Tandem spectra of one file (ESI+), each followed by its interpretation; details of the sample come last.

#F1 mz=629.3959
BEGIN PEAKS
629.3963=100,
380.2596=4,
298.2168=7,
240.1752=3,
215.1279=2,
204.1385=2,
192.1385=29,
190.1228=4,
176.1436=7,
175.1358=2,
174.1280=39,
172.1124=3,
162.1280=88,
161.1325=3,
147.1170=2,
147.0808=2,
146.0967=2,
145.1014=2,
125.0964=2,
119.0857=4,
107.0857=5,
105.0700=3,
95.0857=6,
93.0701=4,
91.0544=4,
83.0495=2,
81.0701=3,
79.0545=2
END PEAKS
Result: Low-mass fragments fit 174.1280 C12H16N+, 162.1280 C11H16N+, 107.0857 C8H11+, 95.0857 C7H11+, 93.0701 C7H9+. Tentative formulas, best first: C39H53N2O5+ 0.45. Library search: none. tR 501 s.

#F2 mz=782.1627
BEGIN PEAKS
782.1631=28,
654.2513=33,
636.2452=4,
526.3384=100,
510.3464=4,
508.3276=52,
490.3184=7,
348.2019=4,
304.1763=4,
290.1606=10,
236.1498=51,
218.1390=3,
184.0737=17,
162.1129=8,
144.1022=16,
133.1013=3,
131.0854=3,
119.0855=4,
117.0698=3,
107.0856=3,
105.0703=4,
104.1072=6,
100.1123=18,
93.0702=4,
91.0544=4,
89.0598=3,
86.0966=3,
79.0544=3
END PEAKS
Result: Low-mass fragments fit 162.1129 C7H16NO3+, 144.1022 C7H14NO2+, 104.1072 C5H14NO+, 100.1123 C6H14N+. Formula: undetermined. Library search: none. tR 502 s.

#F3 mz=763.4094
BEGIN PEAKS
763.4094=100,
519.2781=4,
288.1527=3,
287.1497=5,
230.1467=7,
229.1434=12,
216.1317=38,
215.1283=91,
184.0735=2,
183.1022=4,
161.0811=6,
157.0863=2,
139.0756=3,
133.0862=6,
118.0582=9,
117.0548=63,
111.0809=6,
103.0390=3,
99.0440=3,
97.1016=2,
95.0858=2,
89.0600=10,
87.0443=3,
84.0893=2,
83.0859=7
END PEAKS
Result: C35H64NaO16+; most likely C35H64O16 as [M+Na]+. No structure assigned. This ion alone may not settle the call. (p = 0.84). tR 503 s.
Peaks:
- 83.0859 = C6H11+
- 89.0600 = C4H9O2+
- 111.0809 = C7H11O+
- 117.0548 = C5H9O3+
- 161.0811 = C7H13O4+
- 183.1022 = C10H15O3+
- 215.1283 = C11H19O4+
- 229.1434 = C12H21O4+
- 287.1497 = C14H23O6+
- 519.2781 = C23H44NaO11+
- 763.4094 = C35H64NaO16+ precursor

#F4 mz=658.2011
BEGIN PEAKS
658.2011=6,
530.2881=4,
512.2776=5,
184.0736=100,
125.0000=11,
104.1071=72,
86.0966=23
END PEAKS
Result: Low-mass fragments fit 104.1071 C5H14NO+, 86.0966 C5H12N+. Often a marker: 104.1071 (choline); isomers are possible. Formula: undetermined. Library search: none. tR 503 s.

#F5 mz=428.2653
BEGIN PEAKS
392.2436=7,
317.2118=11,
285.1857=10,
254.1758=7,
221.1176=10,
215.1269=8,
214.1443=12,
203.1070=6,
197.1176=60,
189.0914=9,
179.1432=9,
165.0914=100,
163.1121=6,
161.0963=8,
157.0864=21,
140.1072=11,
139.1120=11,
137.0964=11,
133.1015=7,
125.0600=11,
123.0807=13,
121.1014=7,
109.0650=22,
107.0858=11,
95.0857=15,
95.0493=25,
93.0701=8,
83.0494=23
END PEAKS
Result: C22H38NO7+; most likely C22H37NO7 as [M+H]+. No structure assigned. (p = 0.89). tR 508 s.
Peaks:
- 83.0494 = C5H7O+
- 93.0701 = C7H9+
- 95.0493 = C6H7O+
- 95.0857 = C7H11+
- 107.0858 = C8H11+
- 109.0650 = C7H9O+
- 121.1014 = C9H13+
- 123.0807 = C8H11O+
- 125.0600 = C7H9O2+
- 137.0964 = C9H13O+
- 139.1120 = C9H15O+
- 140.1072 = C8H14NO+
- 157.0864 = C8H13O3+
- 161.0963 = C11H13O+
- 163.1121 = C11H15O+
- 165.0914 = C10H13O2+
- 179.1432 = C12H19O+
- 189.0914 = C12H13O2+
- 197.1176 = C11H17O3+
- 203.1070 = C13H15O2+
- 214.1443 = C11H20NO3+
- 221.1176 = C13H17O3+
- 254.1758 = C14H24NO3+
- 285.1857 = C19H25O2+
- 317.2118 = C20H29O3+
- 392.2436 = C22H34NO5+

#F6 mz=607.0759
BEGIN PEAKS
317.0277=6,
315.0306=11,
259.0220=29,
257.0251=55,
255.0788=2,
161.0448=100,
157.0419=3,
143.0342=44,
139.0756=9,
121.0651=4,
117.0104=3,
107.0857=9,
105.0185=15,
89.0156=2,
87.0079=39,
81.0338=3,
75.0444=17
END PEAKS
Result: Low-mass fragments fit 161.0448 C6H9O5+, 143.0342 C6H7O4+, 139.0756 C8H11O2+, 107.0857 C8H11+, 105.0185 C3H5O4+, 87.0079 C3H3O3+, 75.0444 C3H7O2+. Formula: undetermined. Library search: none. tR 509 s.

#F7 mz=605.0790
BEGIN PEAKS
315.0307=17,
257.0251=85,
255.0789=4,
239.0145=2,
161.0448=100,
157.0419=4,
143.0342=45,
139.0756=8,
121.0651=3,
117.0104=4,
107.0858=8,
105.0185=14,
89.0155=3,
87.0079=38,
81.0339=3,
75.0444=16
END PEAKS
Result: Tentative formulas, best first: C18H27N2O17P2+ 0.81. The first would be C18H26N2O17P2 as [M+H]+. Assuming C18H27N2O17P2+: assigned ions: 161.0448 C6H9O5+, 143.0342 C6H7O4+, 139.0756 C8H11O2+, 107.0858 C8H11+, 105.0185 C3H5O4+, 87.0079 C3H3O3+, 75.0444 C3H7O2+. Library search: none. tR 510 s.

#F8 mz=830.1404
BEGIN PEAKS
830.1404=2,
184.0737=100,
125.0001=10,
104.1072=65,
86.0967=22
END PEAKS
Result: Low-mass fragments fit 104.1072 C5H14NO+, 86.0967 C5H12N+. Often a marker: 104.1072 (choline); isomers are possible. Formula: undetermined. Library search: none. tR 510 s.

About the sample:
Source given for the study: environmental samples
Instrument: Q Exactive
Material: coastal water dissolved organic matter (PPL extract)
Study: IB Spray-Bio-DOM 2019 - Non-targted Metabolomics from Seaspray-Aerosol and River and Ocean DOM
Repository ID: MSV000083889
